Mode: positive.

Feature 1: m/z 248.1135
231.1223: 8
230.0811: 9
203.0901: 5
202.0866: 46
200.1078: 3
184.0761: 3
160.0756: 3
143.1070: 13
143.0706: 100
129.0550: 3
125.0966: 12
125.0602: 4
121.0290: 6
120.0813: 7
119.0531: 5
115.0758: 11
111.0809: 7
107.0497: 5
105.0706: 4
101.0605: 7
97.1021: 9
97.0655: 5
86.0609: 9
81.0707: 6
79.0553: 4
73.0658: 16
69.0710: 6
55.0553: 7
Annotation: Tentative composition C10H18NO6+. A better scan would help confirm this. Retention 358 s.
Peaks: m/z 55.0553 C4H7+ (C6H11NO6 lost) | m/z 69.0710 C5H9+ (C5H9NO6 lost) | m/z 73.0658 C4H9O+ (C6H9NO5 lost) | m/z 81.0707 C6H9+ (C4H9NO6 lost) | m/z 86.0609 C4H8NO+ (C6H10O5 lost) | m/z 97.0655 C6H9O+ (C4H9NO5 lost) | m/z 97.1021 C7H13+ (C3H5NO6 lost) | m/z 101.0605 C5H9O2+ (C5H9NO4 lost) | m/z 105.0706 C8H9+ (C2H9NO6 lost) | m/z 107.0497 C7H7O+ (C3H11NO5 lost) | m/z 111.0809 C7H11O+ (C3H7NO5 lost) | m/z 115.0758 C6H11O2+ (C4H7NO4 lost) | m/z 120.0813 C8H10N+ (C2H8O6 lost) | m/z 121.0290 C7H5O2+ (C3H13NO4 lost) | m/z 125.0602 C7H9O2+ (C3H9NO4 lost) | m/z 125.0966 C8H13O+ (C2H5NO5 lost) | m/z 143.1070 C8H15O2+ (C2H3NO4 lost)

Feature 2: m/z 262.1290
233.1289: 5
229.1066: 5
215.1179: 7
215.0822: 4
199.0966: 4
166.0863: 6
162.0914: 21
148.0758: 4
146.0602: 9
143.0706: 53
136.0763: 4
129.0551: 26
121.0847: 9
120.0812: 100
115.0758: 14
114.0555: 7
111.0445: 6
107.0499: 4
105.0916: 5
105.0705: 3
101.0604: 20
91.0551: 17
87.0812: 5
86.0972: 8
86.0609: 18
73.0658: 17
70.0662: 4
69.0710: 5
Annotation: By mass alone: 129.0551 C6H9O3+, 115.0758 C6H11O2+, 114.0555 C5H8NO2+, 111.0445 C6H7O2+, 101.0604 C5H9O2+, 86.0972 C5H12N+, 86.0609 C4H8NO+. Formula candidates: C11H20NO6+ (score 0.47, explains 78%). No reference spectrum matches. Retention 358 s.

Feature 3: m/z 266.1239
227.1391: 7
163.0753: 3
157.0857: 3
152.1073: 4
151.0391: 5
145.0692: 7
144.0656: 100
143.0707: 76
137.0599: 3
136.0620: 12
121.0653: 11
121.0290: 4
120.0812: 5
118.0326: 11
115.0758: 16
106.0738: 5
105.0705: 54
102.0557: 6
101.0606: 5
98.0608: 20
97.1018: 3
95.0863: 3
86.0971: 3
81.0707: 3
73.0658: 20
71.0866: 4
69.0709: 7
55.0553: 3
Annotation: By mass alone: 144.0656 C6H10NO3+, 136.0620 C5H6N5+, 115.0758 C6H11O2+, 102.0557 C4H8NO2+, 98.0608 C5H8NO+. Formula candidates: C10H20NO7+ (score 0.21, explains 69%). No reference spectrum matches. Retention 358 s.

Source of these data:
Species: Fusarium fujikuroi
MS platform: Q Exactive
Treatment: conditioned medium of R. solanacearum GMI1000 (ralsolamycin producer)
Medium: high-nitrogen ICI medium (60 mM NH4NO3)
Material: culture extract
Data set: Fusarium
Accession: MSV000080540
